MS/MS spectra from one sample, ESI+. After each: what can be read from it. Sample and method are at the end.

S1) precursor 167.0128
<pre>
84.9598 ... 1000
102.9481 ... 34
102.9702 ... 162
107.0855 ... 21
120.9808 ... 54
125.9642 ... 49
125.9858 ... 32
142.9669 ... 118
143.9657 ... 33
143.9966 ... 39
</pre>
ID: Likely inorganic or metal-containing ion. Estimated probability 0.80. RT = 318 s

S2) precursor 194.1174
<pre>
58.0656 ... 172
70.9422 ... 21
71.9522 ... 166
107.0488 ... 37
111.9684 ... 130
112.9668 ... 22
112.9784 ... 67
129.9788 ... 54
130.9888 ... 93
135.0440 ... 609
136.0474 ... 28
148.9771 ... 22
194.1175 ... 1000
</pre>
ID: C11H16NO2+; most likely C11H16NO2 as [M]+. No structure assigned. Estimated probability 0.81. RT = 295 s.
Candidates for C11H16NO2 [M]+, with the chance of each: 0.48 (4-carboxyphenyl)methyl-trimethylazanium, C[N+](C)(C)Cc1ccc(C(=O)O)cc1; 0.03 (3-carboxyphenyl)methyl-trimethylazanium, C[N+](C)(C)Cc1cccc(C(=O)O)c1; 0.49 other
Peaks: 58.0656 C3H8N+ loss of C8H8O2; 107.0488 C7H7O+ loss of C4H9NO; 135.0440 C8H7O2+ loss of C3H9N; 194.1175 C11H16NO2+ precursor

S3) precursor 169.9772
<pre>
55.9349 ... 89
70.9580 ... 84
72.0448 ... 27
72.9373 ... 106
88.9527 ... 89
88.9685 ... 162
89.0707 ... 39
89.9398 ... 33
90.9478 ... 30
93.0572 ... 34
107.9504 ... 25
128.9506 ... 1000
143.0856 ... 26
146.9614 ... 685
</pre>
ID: Likely inorganic or metal-containing ion. Estimated probability 0.80. RT = 267 s

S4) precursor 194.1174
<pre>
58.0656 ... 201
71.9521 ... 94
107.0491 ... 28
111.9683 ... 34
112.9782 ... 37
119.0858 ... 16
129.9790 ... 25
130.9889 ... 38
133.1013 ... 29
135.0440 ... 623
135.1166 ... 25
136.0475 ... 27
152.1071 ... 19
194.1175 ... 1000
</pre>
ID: C11H16NO2+; most likely C11H16NO2 as [M]+. No structure assigned. Estimated probability 0.80. RT = 274 s.
Candidates for C11H16NO2 [M]+, with the chance of each: 0.48 (4-carboxyphenyl)methyl-trimethylazanium, C[N+](C)(C)Cc1ccc(C(=O)O)cc1; 0.03 (3-carboxyphenyl)methyl-trimethylazanium, C[N+](C)(C)Cc1cccc(C(=O)O)c1; 0.49 other
Peaks: 58.0656 C3H8N+ loss of C8H8O2; 107.0491 C7H7O+ loss of C4H9NO; 133.1013 C10H13+ loss of CH3NO2; 135.0440 C8H7O2+ loss of C3H9N; 135.1166 C10H15+ loss of CHNO2; 194.1175 C11H16NO2+ precursor

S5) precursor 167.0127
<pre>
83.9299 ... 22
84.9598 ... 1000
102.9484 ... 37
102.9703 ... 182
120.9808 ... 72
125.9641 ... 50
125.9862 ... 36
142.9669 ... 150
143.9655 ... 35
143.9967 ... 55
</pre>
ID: Likely inorganic or metal-containing ion. Estimated probability 0.80. RT = 298 s

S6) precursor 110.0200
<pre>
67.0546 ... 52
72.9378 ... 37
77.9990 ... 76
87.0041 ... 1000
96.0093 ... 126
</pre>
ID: Probably not a sample metabolite as such: magnesium adduct ion, MgC2H4N3O+. This scan alone may not settle the call. Estimated probability 0.90. RT = 299 s

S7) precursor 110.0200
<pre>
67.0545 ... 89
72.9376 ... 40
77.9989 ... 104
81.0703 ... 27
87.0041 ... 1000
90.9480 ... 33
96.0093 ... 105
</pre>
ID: Probably not a sample metabolite as such: magnesium adduct ion, MgC2H4N3O+. This scan alone may not settle the call. Estimated probability 0.90. RT = 310 s

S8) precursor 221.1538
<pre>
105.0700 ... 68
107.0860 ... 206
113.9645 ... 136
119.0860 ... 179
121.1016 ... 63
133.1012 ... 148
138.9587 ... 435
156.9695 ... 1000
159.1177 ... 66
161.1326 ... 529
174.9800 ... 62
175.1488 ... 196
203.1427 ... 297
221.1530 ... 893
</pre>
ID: C14H21O2+; most likely C14H20O2 as [M+H]+. No structure assigned. RT = 320 s

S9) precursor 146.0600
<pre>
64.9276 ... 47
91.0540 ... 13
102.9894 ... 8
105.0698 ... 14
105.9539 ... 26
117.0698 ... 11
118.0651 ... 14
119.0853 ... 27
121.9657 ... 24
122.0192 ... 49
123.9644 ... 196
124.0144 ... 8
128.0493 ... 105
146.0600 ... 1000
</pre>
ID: Composition C9H8NO+; not identified further. RT = 337 s

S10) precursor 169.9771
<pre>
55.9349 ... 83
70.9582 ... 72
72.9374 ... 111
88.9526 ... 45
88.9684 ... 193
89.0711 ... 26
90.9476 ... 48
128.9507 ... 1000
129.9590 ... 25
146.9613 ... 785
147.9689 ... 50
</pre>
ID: Likely inorganic or metal-containing ion. Estimated probability 0.80. RT = 310 s

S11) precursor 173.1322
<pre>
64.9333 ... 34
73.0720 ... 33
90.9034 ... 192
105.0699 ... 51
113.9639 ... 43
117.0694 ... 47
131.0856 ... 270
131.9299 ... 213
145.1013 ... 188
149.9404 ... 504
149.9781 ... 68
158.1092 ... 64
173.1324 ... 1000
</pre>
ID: Composition C13H17+; not identified further. RT = 282 s

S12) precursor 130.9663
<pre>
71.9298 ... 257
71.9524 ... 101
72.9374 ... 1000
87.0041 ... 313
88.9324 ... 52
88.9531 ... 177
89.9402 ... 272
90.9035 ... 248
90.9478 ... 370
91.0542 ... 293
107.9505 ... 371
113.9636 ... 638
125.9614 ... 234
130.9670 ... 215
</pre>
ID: Likely inorganic or metal-containing ion. Estimated probability 0.80. RT = 279 s

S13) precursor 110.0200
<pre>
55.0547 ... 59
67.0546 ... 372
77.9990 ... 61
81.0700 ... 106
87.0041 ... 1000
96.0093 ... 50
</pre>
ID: No formula scored well. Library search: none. RT = 264 s

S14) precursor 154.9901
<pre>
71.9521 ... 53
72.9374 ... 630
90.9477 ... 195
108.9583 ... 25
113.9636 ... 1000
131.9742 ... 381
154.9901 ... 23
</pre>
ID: Likely inorganic or metal-containing ion. Estimated probability 0.80. RT = 289 s

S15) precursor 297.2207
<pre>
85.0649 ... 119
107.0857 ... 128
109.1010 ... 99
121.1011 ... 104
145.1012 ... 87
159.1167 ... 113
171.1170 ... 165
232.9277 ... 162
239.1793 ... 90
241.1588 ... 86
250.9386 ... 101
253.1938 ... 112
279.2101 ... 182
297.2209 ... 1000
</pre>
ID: Tentative composition C21H29O+. Estimated probability 0.65. RT = 288 s.
Candidates for C21H30O2 [M+H-H2O]+, with the chance of each: 0.05 7-Dehydropregnenolone, CC(=O)C1CCC2C3=CC=C4CC(O)CCC4(C)C3CCC12C; 0.05 CC(=O)C1CCC2C3=CC=C4CCCCC4(C)C3C(O)CC12C; 0.90 other
Peaks: 85.0649 C5H9O+; 107.0857 C8H11+ loss of C13H18O; 109.1010 C8H13+ loss of C13H16O; 121.1011 C9H13+ loss of C12H16O; 145.1012 C11H13+ loss of C10H16O; 159.1167 C12H15+ loss of C9H14O; 171.1170 C13H15+ loss of C8H14O; 239.1793 C18H23+ loss of C3H6O; 241.1588 C17H21O+ loss of C4H8; 279.2101 C21H27+ loss of H2O; 297.2209 C21H29O+ precursor

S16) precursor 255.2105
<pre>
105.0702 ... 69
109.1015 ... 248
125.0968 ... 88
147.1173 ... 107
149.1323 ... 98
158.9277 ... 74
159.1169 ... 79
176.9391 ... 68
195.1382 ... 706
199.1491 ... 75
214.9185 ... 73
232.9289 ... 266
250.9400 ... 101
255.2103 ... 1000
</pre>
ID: Composition C19H27+; not identified further. This scan alone may not settle the call. RT = 289 s

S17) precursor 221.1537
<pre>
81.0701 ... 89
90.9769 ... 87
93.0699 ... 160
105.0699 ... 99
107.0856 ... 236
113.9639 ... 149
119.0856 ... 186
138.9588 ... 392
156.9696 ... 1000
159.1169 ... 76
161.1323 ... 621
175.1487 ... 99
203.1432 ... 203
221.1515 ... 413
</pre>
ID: C14H21O2+; most likely C14H20O2 as [M+H]+. No structure assigned. RT = 298 s

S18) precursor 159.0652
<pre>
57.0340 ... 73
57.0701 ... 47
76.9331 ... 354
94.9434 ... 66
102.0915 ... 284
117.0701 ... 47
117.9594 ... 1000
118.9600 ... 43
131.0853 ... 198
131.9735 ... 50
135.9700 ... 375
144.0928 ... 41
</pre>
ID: Likely inorganic or metal-containing ion. This scan alone may not settle the call. Estimated probability 0.78. RT = 298 s

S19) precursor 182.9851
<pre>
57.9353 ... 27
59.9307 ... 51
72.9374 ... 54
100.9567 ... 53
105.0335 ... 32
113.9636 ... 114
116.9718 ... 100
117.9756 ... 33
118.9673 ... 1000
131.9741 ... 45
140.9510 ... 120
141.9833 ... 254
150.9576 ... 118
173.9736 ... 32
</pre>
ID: Likely inorganic or metal-containing ion. Estimated probability 0.80. RT = 324 s

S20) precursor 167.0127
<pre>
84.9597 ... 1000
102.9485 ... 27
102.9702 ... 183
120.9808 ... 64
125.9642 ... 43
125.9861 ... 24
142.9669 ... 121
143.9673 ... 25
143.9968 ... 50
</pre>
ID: Likely inorganic or metal-containing ion. Estimated probability 0.80. RT = 285 s

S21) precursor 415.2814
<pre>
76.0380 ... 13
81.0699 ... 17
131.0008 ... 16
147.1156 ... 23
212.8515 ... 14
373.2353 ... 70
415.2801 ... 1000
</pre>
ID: Tentative composition C24H40NaO4+. Estimated probability 0.85. RT = 306 s.
Candidates for C24H40O4 [M+Na]+, with the chance of each: 0.09 CC(C)OC(=O)C1(C)CCCC2(C)C1CCC13CC(C)(CCC21)C(O)C3CO; 0.04 Deoxycholic acid, CC(CCC(=O)O)C1CCC2C3CCC4CC(O)CCC4(C)C3CC(O)C12C; 0.03 ChenoDeoxyCholic acid, CC(CCC(=O)O)C1CCC2C3C(O)CC4CC(O)CCC4(C)C3CCC12C; 0.84 other
Peaks: 81.0699 C6H9+; 373.2353 C21H34NaO4+ loss of C3H6; 415.2801 C24H40NaO4+ precursor

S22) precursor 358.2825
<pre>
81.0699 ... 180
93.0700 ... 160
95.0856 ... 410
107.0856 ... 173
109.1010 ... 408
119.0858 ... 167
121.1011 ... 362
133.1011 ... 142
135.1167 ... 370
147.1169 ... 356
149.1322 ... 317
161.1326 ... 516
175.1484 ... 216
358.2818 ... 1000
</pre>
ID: Low-mass fragments fit 161.1326 C12H17+, 149.1322 C11H17+, 147.1169 C11H15+, 135.1167 C10H15+, 133.1011 C10H13+, 121.1011 C9H13+, 119.0858 C9H11+, 109.1010 C8H13+, 107.0856 C8H11+, 95.0856 C7H11+, 93.0700 C7H9+, 81.0699 C6H9+. No formula scored well. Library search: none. RT = 327 s

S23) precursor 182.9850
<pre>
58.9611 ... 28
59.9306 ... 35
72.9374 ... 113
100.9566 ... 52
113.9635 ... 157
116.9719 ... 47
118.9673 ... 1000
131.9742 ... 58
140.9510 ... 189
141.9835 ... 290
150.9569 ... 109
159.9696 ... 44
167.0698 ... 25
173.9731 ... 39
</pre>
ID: Likely inorganic or metal-containing ion. Estimated probability 0.80. RT = 296 s

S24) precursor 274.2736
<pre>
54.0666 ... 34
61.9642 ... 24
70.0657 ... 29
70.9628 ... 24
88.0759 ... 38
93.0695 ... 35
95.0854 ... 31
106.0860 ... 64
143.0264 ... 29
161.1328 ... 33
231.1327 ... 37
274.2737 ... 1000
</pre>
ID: Composition C16H36NO2+; not identified further. Estimated probability 0.97. RT = 323 s.
Candidates, with the chance of each: 0.30 Palmitic acid, CCCCCCCCCCCCCCCC(=O)O as [M+NH4]+; 0.05 Lauryldiethanolamine, CCCCCCCCCCCCN(CCO)CCO as [M+H]+; 0.04 Methyl pentadecanoate, CCCCCCCCCCCCCCC(=O)OC as [M+NH4]+; 0.61 other
Peaks: 70.0657 C4H8N+; 88.0759 C4H10NO+ loss of C12H26O; 93.0695 C7H9+ loss of C9H27NO2; 95.0854 C7H11+ loss of C9H25NO2; 106.0860 C4H12NO2+ loss of C12H24; 274.2737 C16H36NO2+ precursor

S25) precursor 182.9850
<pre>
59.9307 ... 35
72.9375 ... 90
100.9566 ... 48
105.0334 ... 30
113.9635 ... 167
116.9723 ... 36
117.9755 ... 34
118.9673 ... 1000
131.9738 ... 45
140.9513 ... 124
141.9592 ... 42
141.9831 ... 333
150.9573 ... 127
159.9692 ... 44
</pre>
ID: Likely inorganic or metal-containing ion. Estimated probability 0.80. RT = 312 s

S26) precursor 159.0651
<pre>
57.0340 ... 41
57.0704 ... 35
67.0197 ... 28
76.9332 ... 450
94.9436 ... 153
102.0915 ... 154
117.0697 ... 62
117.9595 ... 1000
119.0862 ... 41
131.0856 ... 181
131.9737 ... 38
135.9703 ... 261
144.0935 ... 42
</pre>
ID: Likely inorganic or metal-containing ion. This scan alone may not settle the call. Estimated probability 0.78. RT = 318 s

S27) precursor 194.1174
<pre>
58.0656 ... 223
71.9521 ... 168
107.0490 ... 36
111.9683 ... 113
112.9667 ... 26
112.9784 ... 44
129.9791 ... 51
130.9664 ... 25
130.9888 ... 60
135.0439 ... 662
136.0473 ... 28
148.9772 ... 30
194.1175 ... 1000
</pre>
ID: C11H16NO2+; most likely C11H16NO2 as [M]+. No structure assigned. Estimated probability 0.81. RT = 317 s.
Candidates for C11H16NO2 [M]+, with the chance of each: 0.48 (4-carboxyphenyl)methyl-trimethylazanium, C[N+](C)(C)Cc1ccc(C(=O)O)cc1; 0.03 (3-carboxyphenyl)methyl-trimethylazanium, C[N+](C)(C)Cc1cccc(C(=O)O)c1; 0.49 other
Peaks: 58.0656 C3H8N+ loss of C8H8O2; 107.0490 C7H7O+ loss of C4H9NO; 135.0439 C8H7O2+ loss of C3H9N; 194.1175 C11H16NO2+ precursor

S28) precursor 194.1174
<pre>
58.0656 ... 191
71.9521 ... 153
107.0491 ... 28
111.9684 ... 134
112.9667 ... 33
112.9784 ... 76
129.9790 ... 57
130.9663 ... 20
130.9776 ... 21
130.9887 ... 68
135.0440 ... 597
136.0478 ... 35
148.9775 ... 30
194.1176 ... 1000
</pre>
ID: C11H16NO2+; most likely C11H16NO2 as [M]+. No structure assigned. Estimated probability 0.81. RT = 328 s.
Candidates for C11H16NO2 [M]+, with the chance of each: 0.48 (4-carboxyphenyl)methyl-trimethylazanium, C[N+](C)(C)Cc1ccc(C(=O)O)cc1; 0.03 (3-carboxyphenyl)methyl-trimethylazanium, C[N+](C)(C)Cc1cccc(C(=O)O)c1; 0.49 other
Peaks: 58.0656 C3H8N+ loss of C8H8O2; 107.0491 C7H7O+ loss of C4H9NO; 135.0440 C8H7O2+ loss of C3H9N; 194.1176 C11H16NO2+ precursor

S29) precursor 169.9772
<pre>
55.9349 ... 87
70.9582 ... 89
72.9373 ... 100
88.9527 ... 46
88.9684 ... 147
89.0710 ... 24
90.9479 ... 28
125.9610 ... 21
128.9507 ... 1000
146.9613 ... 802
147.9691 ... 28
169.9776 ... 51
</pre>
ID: Likely inorganic or metal-containing ion. Estimated probability 0.80. RT = 338 s

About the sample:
Source: Rattus norvegicus
Mass spectrometer: Q Exactive
Study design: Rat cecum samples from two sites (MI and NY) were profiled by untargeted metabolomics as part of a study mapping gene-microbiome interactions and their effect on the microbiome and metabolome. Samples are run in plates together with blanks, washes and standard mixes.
Setting: site MI
Method: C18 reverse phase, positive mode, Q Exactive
Extract: 50% MeOH
Material: cecum
Data set: CMI - SEED - Cecum Metabolomics
Tags: rat, cecum, SEED, CMI
MassIVE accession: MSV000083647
